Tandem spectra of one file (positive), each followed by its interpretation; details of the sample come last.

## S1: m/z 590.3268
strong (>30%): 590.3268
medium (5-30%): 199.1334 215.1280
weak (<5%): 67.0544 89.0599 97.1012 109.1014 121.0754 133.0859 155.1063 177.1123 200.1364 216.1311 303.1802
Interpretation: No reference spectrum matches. No confident formula. Small ions: 121.0754 C7H9N2+, 109.1014 C8H13+, 97.1012 C7H13+, 89.0599 C4H9O2+, 67.0544 C5H7+. Possible markers: 89.0599 (polyethylene glycol unit). Retention 14.0 min.

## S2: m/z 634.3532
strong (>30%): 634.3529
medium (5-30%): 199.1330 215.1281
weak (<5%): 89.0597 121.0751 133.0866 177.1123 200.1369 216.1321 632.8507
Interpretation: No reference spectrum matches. No confident formula. Small ions: 133.0866 C6H13O3+, 89.0597 C4H9O2+. Possible markers: 133.0866 (polyethylene glycol unit), 89.0597 (polyethylene glycol unit). Retention 14.0 min.

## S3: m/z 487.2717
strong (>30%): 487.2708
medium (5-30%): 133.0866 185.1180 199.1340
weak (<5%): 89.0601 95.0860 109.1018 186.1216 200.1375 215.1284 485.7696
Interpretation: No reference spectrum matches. No confident formula. Small ions: 133.0866 C6H13O3+, 109.1018 C8H13+, 95.0860 C7H11+, 89.0601 C4H9O2+. Possible markers: 133.0866 (polyethylene glycol unit), 89.0601 (polyethylene glycol unit). Retention 14.1 min.

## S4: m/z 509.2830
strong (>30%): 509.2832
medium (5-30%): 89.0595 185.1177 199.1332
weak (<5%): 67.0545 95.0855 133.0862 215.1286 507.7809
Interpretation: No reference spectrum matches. No confident formula. Small ions: 133.0862 C6H13O3+, 95.0855 C7H11+, 89.0595 C4H9O2+, 67.0545 C5H7+. Possible markers: 89.0595 (polyethylene glycol unit). Retention 14.2 min.

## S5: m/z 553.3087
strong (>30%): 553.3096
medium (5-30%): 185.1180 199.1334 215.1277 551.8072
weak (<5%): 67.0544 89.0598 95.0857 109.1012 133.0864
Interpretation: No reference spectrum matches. No confident formula. Small ions: 133.0864 C6H13O3+, 109.1012 C8H13+, 95.0857 C7H11+, 89.0598 C4H9O2+, 67.0544 C5H7+. Possible markers: 133.0864 (polyethylene glycol unit), 89.0598 (polyethylene glycol unit). Retention 14.2 min.

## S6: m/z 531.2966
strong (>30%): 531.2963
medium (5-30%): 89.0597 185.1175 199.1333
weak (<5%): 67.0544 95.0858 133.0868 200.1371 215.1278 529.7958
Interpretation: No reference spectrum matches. Tentative formulas, best first: C30H43O8+ (83% of fragment height). If right, neutral C30H42O8, [M+H]+. Assuming C30H43O8+: peaks explained: 215.1278 C11H19O4+, 199.1333 C11H19O3+, 185.1175 C10H17O3+, 95.0858 C7H11+, 67.0544 C5H7+. Retention 14.2 min.

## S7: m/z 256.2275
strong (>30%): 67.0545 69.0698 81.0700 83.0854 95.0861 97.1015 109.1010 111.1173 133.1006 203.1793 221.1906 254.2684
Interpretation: Ion C15H30NO2+, likely [M+NH4]+ of C15H26O2; structure open. (p = 0.94). Retention 14.2 min.
Peak assignments: 221.1906: C15H25O+ loss of H2O + NH3; 203.1793: C15H23+ loss of 2 H2O + NH3; 133.1006: C10H13+; 111.1173: C8H15+; 109.1010: C8H13+; 97.1015: C7H13+; 95.0861: C7H11+; 83.0854: C6H11+; 81.0700: C6H9+; 69.0698: C5H9+; 67.0545: C5H7+

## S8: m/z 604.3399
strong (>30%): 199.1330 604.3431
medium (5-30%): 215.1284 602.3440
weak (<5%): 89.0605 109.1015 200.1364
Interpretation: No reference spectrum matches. No confident formula. Small ions: 109.1015 C8H13+, 89.0605 C4H9O2+. Retention 14.7 min.

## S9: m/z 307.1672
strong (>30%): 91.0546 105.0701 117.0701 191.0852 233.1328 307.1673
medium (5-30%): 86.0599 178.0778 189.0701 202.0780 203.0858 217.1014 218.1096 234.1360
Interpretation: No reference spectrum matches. No confident formula. Small ions: 117.0701 C9H9+, 105.0701 C8H9+, 91.0546 C7H7+, 86.0599 C4H8NO+. Possible markers: 91.0546 (benzyl or tropylium). Retention 14.7 min.

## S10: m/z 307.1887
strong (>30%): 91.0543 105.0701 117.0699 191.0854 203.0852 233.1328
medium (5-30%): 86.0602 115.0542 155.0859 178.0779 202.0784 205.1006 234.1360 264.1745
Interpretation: [M+H]+ of C21H23NO; best candidate, uncertain: CC(=O)N(C)CCC=C1c2ccccc2CCc2ccccc21. The selected precursor is its M+1 isotope peak. (p = 0.60). Retention 14.8 min.

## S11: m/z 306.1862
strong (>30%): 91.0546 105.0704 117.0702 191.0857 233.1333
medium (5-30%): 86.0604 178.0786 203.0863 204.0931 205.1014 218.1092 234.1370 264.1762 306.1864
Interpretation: Likely CC(=O)N(C)CCC=C1c2ccccc2CCc2ccccc21 (C21H23NO, [M+H]+). Likely class: Dibenzocycloheptenes. (p = 0.71). Retention 14.8 min.
Structure candidates for C21H23NO [M+H]+, most likely first: CC(=O)N(C)CCC=C1c2ccccc2CCc2ccccc21: 0.71; something else: 0.29
Peak assignments: 306.1864: precursor; 264.1762: C19H22N+ loss of C2H2O; 233.1333: C18H17+ (*CCC=C1c2ccccc2CCc2ccccc21); 218.1092: C17H14+•; 205.1014: C16H13+ (*C=C1c2ccccc2CCc2ccccc21); 204.0931: C16H12+•; 203.0863: C16H11+; 191.0857: C15H11+; 178.0786: C14H10+•; 117.0702: C9H9+; 105.0704: C8H9+; 91.0546: C7H7+ benzyl/tropylium; 86.0604: C4H8NO+ (*CN(C)C(C)=O)

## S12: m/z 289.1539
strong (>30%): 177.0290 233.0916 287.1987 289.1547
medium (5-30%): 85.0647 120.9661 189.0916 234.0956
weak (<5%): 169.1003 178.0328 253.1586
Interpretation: [M+Na]+ of C12H27O4P; best candidate, uncertain: Triisobutyl phosphate, CC(C)COP(=O)(OCC(C)C)OCC(C)C. A better scan would help confirm this. (p = 0.66). Retention 15.1 min.
Structure candidates for C12H27O4P [M+Na]+, most likely first: Triisobutyl phosphate, CC(C)COP(=O)(OCC(C)C)OCC(C)C: 0.66; something else: 0.34
Peak assignments: 289.1547: precursor; 233.0916: C8H19NaO4P+ loss of C4H8; 177.0290: C4H11NaO4P+; 85.0647: C5H9O+

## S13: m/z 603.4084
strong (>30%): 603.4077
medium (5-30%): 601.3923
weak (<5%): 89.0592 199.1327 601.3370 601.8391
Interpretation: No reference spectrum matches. Tentative formulas, best first: C32H59O10+ (67% of fragment height). Small ions: 89.0592 C4H9O2+. Retention 15.4 min.

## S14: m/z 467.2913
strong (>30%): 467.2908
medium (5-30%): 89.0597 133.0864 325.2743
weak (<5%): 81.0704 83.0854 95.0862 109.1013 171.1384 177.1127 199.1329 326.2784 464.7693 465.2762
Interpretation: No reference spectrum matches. No confident formula. Small ions: 171.1384 C10H19O2+, 133.0864 C6H13O3+, 109.1013 C8H13+, 95.0862 C7H11+, 89.0597 C4H9O2+, 83.0854 C6H11+, 81.0704 C6H9+. Possible markers: 133.0864 (polyethylene glycol unit), 89.0597 (polyethylene glycol unit). Retention 15.5 min.

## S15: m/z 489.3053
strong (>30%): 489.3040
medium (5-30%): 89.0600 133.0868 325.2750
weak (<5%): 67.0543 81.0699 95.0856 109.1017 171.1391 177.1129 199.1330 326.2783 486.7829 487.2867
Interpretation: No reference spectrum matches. Tentative formulas, best first: C25H45O9+ (85% of fragment height). If right, neutral C25H44O9, [M+H]+. Assuming C25H45O9+: main product ions: 325.2750 C20H37O3+, 199.1330 C11H19O3+, 177.1129 C8H17O4+, 171.1391 C10H19O2+, 133.0868 C6H13O3+, 109.1017 C8H13+, 95.0856 C7H11+, 89.0600 C4H9O2+, 81.0699 C6H9+, 67.0543 C5H7+. Retention 15.5 min.

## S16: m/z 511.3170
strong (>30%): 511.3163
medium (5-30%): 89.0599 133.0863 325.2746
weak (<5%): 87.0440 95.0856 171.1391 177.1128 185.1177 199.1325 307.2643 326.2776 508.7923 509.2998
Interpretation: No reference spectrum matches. No confident formula. Small ions: 171.1391 C10H19O2+, 133.0863 C6H13O3+, 95.0856 C7H11+, 89.0599 C4H9O2+, 87.0440 C4H7O2+. Possible markers: 133.0863 (polyethylene glycol unit), 89.0599 (polyethylene glycol unit). Retention 15.5 min.

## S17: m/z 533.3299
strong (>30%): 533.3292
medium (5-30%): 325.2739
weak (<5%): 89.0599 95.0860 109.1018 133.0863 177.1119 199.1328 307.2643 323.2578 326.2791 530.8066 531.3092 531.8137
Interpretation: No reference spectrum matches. No confident formula. Small ions: 133.0863 C6H13O3+, 109.1018 C8H13+, 95.0860 C7H11+, 89.0599 C4H9O2+. Possible markers: 133.0863 (polyethylene glycol unit), 89.0599 (polyethylene glycol unit). Retention 15.5 min.

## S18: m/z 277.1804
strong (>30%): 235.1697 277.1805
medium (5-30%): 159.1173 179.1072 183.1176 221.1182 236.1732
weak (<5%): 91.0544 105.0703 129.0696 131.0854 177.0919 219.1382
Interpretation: Ion C17H25O3+, likely [M+H]+ of C17H24O3; structure open. (p = 0.85). Retention 15.7 min.
Structure candidates for C17H24O3 [M+H]+, most likely first: (2,6-ditert-butyl-4-formylphenyl) acetate, CC(=O)Oc1c(C(C)(C)C)cc(C=O)cc1C(C)(C)C: 0.07; (3,6-ditert-butyl-2-formylphenyl) acetate, CC(=O)Oc1c(C(C)(C)C)ccc(C(C)(C)C)c1C=O: 0.04; C=C1C(C2C(CCC(C)=O)C2(C)C)=CCC1OC(C)=O: 0.04; something else: 0.85
Peak assignments: 277.1805: precursor; 235.1697: C15H23O2+ loss of C2H2O; 221.1182: C13H17O3+ loss of C4H8; 183.1176: C14H15+ loss of C3H10O3; 179.1072: C11H15O2+ loss of C6H10O; 159.1173: C12H15+

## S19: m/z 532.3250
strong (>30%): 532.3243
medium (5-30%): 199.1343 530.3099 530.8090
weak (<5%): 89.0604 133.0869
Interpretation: Ion formula probably C28H47NNaO7+. (p = 0.55). Retention 16.0 min.
Peak assignments: 532.3243: precursor; 199.1343: C11H19O3+

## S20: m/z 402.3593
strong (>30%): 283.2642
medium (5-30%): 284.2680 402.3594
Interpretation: [M]+ of C23H48NO4; probably 2-hexadecanoyloxyethyl-bis(2-hydroxyethyl)-methylazanium, CCCCCCCCCCCCCCCC(=O)OCC[N+](C)(CCO)CCO or a near isomer. (p = 0.70). Retention 16.0 min.
Structure candidates, most likely first: 2-hexadecanoyloxyethyl-bis(2-hydroxyethyl)-methylazanium, CCCCCCCCCCCCCCCC(=O)OCC[N+](C)(CCO)CCO as [M]+: 0.70; 2-[2-[2-(methylamino)ethoxy]ethoxy]ethyl hexadecanoate, CCCCCCCCCCCCCCCC(=O)OCCOCCOCCNC as [M+H]+: 0.05; something else: 0.25
Peak assignments: 402.3594: precursor; 283.2642: C18H35O2+

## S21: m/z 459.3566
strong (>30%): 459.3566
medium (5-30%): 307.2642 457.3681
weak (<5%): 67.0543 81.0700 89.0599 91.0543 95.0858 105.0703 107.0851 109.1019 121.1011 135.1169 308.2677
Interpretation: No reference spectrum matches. No confident formula. Small ions: 135.1169 C10H15+, 121.1011 C9H13+, 109.1019 C8H13+, 107.0851 C8H11+, 105.0703 C8H9+, 95.0858 C7H11+, 91.0543 C7H7+, 89.0599 C4H9O2+, 81.0700 C6H9+, 67.0543 C5H7+. Retention 16.5 min.

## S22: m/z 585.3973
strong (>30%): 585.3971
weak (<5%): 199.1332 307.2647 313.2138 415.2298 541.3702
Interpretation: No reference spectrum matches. No confident formula. Retention 16.5 min.

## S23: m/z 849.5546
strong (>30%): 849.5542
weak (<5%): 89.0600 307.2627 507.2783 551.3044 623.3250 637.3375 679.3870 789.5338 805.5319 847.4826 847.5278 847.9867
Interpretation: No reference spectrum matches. No confident formula. Losses from the precursor: C2H4O2 to 789.5338. Small ions: 89.0600 C4H9O2+. Possible markers: 89.0600 (polyethylene glycol unit). Retention 16.6 min.

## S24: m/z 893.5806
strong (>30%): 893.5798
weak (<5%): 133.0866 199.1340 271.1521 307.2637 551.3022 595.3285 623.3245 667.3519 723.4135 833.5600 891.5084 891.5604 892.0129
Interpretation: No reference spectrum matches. No confident formula. Losses from the precursor: C2H4O2 to 833.5600. Small ions: 133.0866 C6H13O3+. Possible markers: 133.0866 (polyethylene glycol unit). Retention 16.6 min.

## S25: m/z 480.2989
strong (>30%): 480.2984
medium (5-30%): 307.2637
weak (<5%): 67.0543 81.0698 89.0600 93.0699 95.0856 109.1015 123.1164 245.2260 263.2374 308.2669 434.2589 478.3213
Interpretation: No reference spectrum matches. No confident formula. Losses from the precursor: C2H6O to 434.2589. Small ions: 123.1164 C9H15+, 109.1015 C8H13+, 95.0856 C7H11+, 93.0699 C7H9+, 89.0600 C4H9O2+, 81.0698 C6H9+, 67.0543 C5H7+. Possible markers: 89.0600 (polyethylene glycol unit). Retention 16.7 min.

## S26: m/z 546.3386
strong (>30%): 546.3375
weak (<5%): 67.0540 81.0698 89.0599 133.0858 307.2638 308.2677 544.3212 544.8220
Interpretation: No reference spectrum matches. No confident formula. Small ions: 89.0599 C4H9O2+, 81.0698 C6H9+, 67.0540 C5H7+. Possible markers: 89.0599 (polyethylene glycol unit). Retention 16.7 min.

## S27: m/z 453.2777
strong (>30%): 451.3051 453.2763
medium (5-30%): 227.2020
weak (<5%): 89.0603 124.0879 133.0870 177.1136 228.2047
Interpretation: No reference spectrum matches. No confident formula. Small ions: 133.0870 C6H13O3+, 89.0603 C4H9O2+. Retention 16.9 min.

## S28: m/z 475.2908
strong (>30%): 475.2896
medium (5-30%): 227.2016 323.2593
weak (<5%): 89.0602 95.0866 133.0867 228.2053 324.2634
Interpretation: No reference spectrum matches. No confident formula. Small ions: 133.0867 C6H13O3+, 89.0602 C4H9O2+. Possible markers: 89.0602 (polyethylene glycol unit). Retention 16.9 min.

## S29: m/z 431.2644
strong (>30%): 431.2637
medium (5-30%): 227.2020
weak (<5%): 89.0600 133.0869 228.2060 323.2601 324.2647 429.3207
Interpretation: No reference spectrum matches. Tentative formulas, best first: C22H39O8+ (76% of fragment height). Small ions: 133.0869 C6H13O3+, 89.0600 C4H9O2+. Possible markers: 133.0869 (polyethylene glycol unit), 89.0600 (polyethylene glycol unit). Retention 16.9 min.

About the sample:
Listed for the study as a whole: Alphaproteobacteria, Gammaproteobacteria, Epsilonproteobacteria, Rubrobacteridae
Mass spectrometer: maXis
Material: bacterial cells
Extract: acetone extract of biomass
Method: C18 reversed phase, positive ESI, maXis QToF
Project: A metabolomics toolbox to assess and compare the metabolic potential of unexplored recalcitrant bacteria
